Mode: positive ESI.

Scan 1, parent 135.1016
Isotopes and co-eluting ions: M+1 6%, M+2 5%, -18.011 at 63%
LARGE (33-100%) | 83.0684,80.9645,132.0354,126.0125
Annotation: Ion C6H15O3+, likely [M+H]+ of C6H14O3; structure open. Some main peaks are unassigned, so the spectrum may be mixed. Eluted at 21.5 min. Energy setting: 35.

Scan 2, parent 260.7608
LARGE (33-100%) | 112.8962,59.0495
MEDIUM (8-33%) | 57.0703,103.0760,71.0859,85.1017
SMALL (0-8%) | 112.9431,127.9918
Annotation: Formula: undetermined. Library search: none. The spectrum may be mixed. Eluted at 21.5 min. Energy setting: 35.

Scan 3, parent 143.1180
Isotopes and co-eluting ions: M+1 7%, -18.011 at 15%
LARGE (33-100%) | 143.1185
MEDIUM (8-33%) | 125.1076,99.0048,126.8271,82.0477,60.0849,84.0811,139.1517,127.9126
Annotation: The ion is C7H15N2O+. Eluted at 21.5 min. Energy setting: 35.

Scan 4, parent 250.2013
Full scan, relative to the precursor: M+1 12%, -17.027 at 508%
LARGE (33-100%) | 57.0338 [C3H5O+],59.0493 [C3H7O+]
MEDIUM (8-33%) | 157.1226 [C9H17O2+ loss of C3H11NO2],176.8759,115.0757 [C6H11O2+],81.8835,91.0223,100.0269
SMALL (0-8%) | 82.8910
Annotation: Tentative composition C12H28NO4+. (p = 0.67). Eluted at 21.5 min. Energy setting: 35.
Ranked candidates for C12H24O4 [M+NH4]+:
C=CCOCC(C)OCC(C)OCC(C)O: 31%
2-[2-(2-prop-2-enoxypropoxy)propoxy]propan-1-ol, C=CCOC(C)COC(C)COC(C)CO: 5%
not listed: 64%

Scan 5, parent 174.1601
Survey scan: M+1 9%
LARGE (33-100%) | 100.0761 [C5H10NO+ loss of C3H10N2]
MEDIUM (8-33%) | 174.1607 [C8H20N3O+ (precursor)],54.0455,64.9200,117.1155
Annotation: Tentative composition C8H20N3O+. (p = 0.79). Eluted at 21.5 min. Energy setting: 35.

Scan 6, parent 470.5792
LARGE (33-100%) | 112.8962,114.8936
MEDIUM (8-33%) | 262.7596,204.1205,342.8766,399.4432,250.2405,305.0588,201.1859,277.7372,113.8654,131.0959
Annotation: Reads as inorganic or metal-containing ion. (p = 0.80). Eluted at 21.5 min. Energy setting: 35.

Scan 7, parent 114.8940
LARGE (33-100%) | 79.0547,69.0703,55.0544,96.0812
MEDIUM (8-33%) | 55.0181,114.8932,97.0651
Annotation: Formula: undetermined. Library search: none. Eluted at 21.5 min. Energy setting: 35.

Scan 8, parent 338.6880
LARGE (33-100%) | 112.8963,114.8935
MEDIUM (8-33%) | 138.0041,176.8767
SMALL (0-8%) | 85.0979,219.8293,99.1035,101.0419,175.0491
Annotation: Reads as inorganic or metal-containing ion. A better scan would help confirm this. (p = 0.78). Eluted at 21.5 min. Energy setting: 35.

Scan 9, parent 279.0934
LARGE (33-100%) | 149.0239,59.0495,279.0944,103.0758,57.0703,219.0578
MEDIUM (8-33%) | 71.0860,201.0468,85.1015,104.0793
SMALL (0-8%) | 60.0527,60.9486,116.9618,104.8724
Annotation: Tentative composition C18H16OP+. The spectrum may be mixed. Eluted at 21.5 min. Energy setting: 35.

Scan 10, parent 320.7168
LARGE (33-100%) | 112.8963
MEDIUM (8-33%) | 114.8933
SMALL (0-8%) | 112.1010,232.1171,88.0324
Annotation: Reads as inorganic or metal-containing ion. (p = 0.65). Eluted at 21.5 min. Energy setting: 35.

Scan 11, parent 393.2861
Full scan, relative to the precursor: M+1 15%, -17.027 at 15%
LARGE (33-100%) | 376.2607 [C21H34N3O3+ loss of NH3],112.8963
SMALL (0-8%) | 302.1860,145.9397,146.9159,277.2480,321.3390,269.8887,277.9780,187.9623,92.0320
Annotation: Tentative composition C21H37N4O3+. A better scan would help confirm this. (p = 0.81). Eluted at 21.5 min. Energy setting: 35.

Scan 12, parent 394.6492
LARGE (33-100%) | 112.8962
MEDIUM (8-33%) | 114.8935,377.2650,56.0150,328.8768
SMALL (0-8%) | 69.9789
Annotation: Reads as inorganic or metal-containing ion. A better scan would help confirm this. (p = 0.78). Eluted at 21.5 min. Energy setting: 35.

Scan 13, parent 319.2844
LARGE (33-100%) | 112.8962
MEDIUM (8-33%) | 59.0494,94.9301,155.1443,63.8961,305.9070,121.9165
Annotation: Formula: undetermined. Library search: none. The spectrum may be mixed. Eluted at 21.5 min. Energy setting: 35.

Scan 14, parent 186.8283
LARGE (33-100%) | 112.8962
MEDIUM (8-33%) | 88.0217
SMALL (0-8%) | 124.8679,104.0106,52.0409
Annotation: Reads as inorganic or metal-containing ion. A better scan would help confirm this. (p = 0.78). Eluted at 21.5 min. Energy setting: 35.

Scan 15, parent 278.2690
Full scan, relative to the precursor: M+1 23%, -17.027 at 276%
LARGE (33-100%) | 59.0495 [C3H7O+],103.0759 [C5H11O2+],57.0702 [C4H9+]
MEDIUM (8-33%) | 71.0859 [C5H11+],85.1016 [C6H13+],121.0866 [C5H13O3+]
Annotation: [M+NH4]+ of C15H32O3; a weak lead is 1-[2-(2-methoxyethoxy)ethoxy]decane, CCCCCCCCCCOCCOCCOC or something close to it. Class: Organooxygen compounds. (p = 0.52). Eluted at 21.5 min. Energy setting: 35.
Ranked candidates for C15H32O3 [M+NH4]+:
1-[2-(2-methoxyethoxy)ethoxy]decane, CCCCCCCCCCOCCOCCOC: 52%
2-(1-decoxypropan-2-yloxy)ethanol, CCCCCCCCCCOCC(C)OCCO: 4%
not listed: 44%

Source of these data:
Organism: Vibrio cholerae
Instrument: Thermo Fusion Orbitrap
Study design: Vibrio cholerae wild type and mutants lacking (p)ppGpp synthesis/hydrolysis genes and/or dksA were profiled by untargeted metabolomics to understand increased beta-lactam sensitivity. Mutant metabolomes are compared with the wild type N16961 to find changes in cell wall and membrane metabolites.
This injection: method: hilic pos; strain: N16961 background; material: bacterial cells; sample source: Bacterial origin; factor: mutanat
Study: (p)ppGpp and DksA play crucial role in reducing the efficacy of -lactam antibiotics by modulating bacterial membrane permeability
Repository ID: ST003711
